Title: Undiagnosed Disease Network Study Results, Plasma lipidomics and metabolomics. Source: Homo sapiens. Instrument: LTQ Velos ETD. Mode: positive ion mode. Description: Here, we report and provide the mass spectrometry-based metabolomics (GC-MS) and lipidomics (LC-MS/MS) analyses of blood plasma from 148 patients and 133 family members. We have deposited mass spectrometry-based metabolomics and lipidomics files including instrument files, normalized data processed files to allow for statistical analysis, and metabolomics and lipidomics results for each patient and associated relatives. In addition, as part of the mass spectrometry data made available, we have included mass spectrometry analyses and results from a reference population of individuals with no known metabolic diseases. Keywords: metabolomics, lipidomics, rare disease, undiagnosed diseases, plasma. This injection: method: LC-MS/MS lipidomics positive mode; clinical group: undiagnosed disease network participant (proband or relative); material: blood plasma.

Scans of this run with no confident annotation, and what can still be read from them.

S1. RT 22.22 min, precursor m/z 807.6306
146.9815 (12, C2H5NaO4P+), 624.5680 (100), 748.5608 (29, C42H80NNaO6P+ loss of C3H9N)
Best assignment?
A weak lead: SM 40:2;O2, C45H89N2O6P, [M+Na]+. (p = 0.51)

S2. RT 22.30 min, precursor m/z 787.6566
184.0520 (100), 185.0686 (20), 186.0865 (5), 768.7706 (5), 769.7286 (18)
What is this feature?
Ion formula probably C45H90N2O6P+. What was isolated is the M+2 isotope of that ion. (p = 0.50)

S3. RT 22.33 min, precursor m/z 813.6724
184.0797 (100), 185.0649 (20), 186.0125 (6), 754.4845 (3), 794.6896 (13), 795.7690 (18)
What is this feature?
Ion formula probably C47H92N2O6P+. What was isolated is the M+2 isotope of that ion.

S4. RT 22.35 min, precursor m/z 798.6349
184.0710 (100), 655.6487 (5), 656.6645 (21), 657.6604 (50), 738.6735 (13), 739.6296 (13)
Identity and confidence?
Ion formula probably C46H89NO7P+.

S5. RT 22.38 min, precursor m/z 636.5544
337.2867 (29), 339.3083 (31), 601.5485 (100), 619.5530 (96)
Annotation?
Ion formula probably C39H74NO5+.

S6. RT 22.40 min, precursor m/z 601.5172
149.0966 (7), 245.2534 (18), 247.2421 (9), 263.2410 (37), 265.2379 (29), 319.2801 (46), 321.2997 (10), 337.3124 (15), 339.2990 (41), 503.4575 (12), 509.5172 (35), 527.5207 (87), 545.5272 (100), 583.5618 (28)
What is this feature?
Ion formula probably C39H69O4+.

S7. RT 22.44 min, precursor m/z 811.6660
184.0627 (100, C11H8N2O+•), 751.6240 (29, C45H86NO5P+•), 752.6154 (11, C44H85N2O5P+•), 793.7183 (23)
Best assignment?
A weak lead: SM 42:3;O2, C47H91N2O6P, [M+H]+. (p = 0.69)

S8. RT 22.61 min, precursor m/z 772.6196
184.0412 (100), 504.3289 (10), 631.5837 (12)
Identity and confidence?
Ion formula probably C44H87NO7P+. Some main peaks are unassigned, so the spectrum may be mixed.

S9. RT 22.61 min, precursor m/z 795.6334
146.9818 (16, C2H5NaO4P+), 612.5690 (100), 613.5729 (27), 736.5612 (45, C41H80NNaO6P+ loss of C3H9N), 737.5650 (13), 795.6349 (3, C44H89N2NaO6P+ (precursor))
What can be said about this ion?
Likely formula C44H89N2O6P ([M+Na]+, ion C44H89N2NaO6P+). Class: Sphingolipids. (p = 0.78)

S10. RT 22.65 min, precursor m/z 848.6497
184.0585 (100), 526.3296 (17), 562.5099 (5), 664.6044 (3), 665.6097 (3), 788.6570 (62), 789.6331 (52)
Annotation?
Ion formula probably C50H91NO7P+. A better scan would help confirm this.

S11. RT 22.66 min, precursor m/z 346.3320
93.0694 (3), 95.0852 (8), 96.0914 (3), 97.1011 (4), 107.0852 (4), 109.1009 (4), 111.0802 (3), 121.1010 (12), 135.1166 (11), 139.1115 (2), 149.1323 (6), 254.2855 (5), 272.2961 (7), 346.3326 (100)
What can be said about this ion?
Low-mass fragments fit 139.1115 C9H15O+, 135.1166 C10H15+, 121.1010 C9H13+, 111.0802 C7H11O+, 109.1009 C8H13+, 107.0852 C8H11+, 97.1011 C7H13+, 95.0852 C7H11+, 93.0694 C7H9+.

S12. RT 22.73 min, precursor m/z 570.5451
93.0695 (5, C7H9+), 95.0852 (34, C7H11+), 97.1012 (8, C7H13+), 109.1009 (22, C8H13+), 111.1170 (7, C8H15+), 121.1010 (17, C9H13+), 123.1166 (12, C9H15+), 135.1167 (16, C10H15+), 149.1322 (8, C11H17+), 225.2211 (19, C15H29O+), 254.2855 (9), 272.2963 (17), 551.5588 (7), 570.5468 (100, C35H72NO4+ (precursor))
Identity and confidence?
Ion formula probably C35H72NO4+. A better scan would help confirm this. (p = 0.73)

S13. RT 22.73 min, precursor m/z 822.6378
146.9816 (13), 184.0730 (84, C5H15NO4P+), 638.5837 (19, C43H76NO2+), 639.5868 (100, C47H75+), 762.5765 (4, C45H81NO6P+ loss of C3H8O), 763.5798 (33)
Annotation?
A weak lead: PC O-40:5, C48H88NO7P, [M+H]+. (p = 0.56)

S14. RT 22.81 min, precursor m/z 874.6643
184.0231 (22), 526.3087 (6), 813.8245 (10), 814.6459 (100, C50H89NO5P+ loss of C2H4O2), 815.5624 (48)
Which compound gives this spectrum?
A weak lead: PC O-44:7, C52H92NO7P, [M+H]+. A better scan would help confirm this. (p = 0.69)

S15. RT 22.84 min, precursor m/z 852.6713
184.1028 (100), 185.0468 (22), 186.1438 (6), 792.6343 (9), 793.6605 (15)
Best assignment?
Ion formula probably C50H93NO7P+. What was isolated is the M+2 isotope of that ion.

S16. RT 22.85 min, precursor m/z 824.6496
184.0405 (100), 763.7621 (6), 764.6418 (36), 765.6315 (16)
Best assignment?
Ion formula probably C48H91NO7P+. A better scan would help confirm this.

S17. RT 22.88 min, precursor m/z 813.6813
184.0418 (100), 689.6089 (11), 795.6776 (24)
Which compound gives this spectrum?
Ion formula C47H94N2O6P+; adduct and structure open. A better scan would help confirm this.

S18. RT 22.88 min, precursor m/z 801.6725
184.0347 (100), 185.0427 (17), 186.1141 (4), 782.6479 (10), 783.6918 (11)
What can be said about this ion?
Ion formula probably C46H92N2O6P+. What was isolated is the M+2 isotope of that ion.

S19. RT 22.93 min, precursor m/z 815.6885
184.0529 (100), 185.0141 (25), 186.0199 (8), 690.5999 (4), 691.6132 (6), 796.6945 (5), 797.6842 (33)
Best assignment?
Ion formula probably C47H94N2O6P+. What was isolated is the M+2 isotope of that ion.

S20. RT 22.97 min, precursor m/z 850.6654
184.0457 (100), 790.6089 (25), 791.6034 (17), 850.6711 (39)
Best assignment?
Ion formula probably C50H93NO7P+. A better scan would help confirm this.

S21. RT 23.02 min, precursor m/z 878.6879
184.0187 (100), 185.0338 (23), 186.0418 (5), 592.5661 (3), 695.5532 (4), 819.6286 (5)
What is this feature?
Ion formula probably C52H95NO7P+. What was isolated is the M+2 isotope of that ion.

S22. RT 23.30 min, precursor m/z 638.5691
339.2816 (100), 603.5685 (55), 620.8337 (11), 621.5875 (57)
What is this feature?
Ion formula C39H76NO5+; adduct and structure open. A better scan would help confirm this. Some main peaks are unassigned, so the spectrum may be mixed.

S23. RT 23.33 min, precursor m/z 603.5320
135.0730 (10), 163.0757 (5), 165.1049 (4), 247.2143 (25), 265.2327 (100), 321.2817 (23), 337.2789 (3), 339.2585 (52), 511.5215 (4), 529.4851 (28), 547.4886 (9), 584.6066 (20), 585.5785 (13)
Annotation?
Ion formula probably C39H71O4+. Some main peaks are unassigned, so the spectrum may be mixed.

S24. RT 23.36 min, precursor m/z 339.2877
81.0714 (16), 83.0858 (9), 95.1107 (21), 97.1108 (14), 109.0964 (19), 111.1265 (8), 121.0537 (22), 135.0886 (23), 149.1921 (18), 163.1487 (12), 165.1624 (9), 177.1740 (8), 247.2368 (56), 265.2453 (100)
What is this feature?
Ion formula C21H39O3+; adduct and structure open. A better scan would help confirm this. Some main peaks are unassigned, so the spectrum may be mixed.

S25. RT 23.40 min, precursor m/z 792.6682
264.2902 (48), 600.6000 (4), 612.6086 (100, C42H78NO+), 614.6003 (16, C42H78O2+•), 630.6236 (28)
What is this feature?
Probably HexCer 42:2;O2, C48H91NO8, as [M+H-H2O]+. A better scan would help confirm this. (p = 0.79)

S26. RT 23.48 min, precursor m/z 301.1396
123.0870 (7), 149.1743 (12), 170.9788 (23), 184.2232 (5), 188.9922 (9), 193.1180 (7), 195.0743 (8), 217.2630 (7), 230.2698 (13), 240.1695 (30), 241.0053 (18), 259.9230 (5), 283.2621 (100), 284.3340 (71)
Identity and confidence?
Ion formula C16H22NaO4+; adduct and structure open. This ion alone may not settle the call.

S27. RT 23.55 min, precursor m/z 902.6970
183.9996 (100, C3H7NO6P+), 592.4527 (7), 719.6110 (4), 841.6443 (5, C52H90O6P+ loss of C2H7NO), 842.5876 (65), 843.5751 (28), 866.7574 (4), 884.6371 (7)
Best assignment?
Probably PC O-46:7, C54H96NO7P, as [M+H]+. A better scan would help confirm this. (p = 0.75)

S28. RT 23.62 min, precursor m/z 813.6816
184.0987 (100, C12H12N2+•), 752.6515 (4), 753.6750 (43), 754.6834 (13, C46H93NO4P+ loss of CHNO2), 795.6909 (24)
What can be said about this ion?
Probably SM 42:2;O2, C47H93N2O6P, as [M+H]+. A better scan would help confirm this. (p = 0.75)

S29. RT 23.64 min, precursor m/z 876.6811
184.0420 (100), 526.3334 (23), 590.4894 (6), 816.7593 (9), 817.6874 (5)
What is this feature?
Ion formula probably C52H95NO7P+. A better scan would help confirm this.
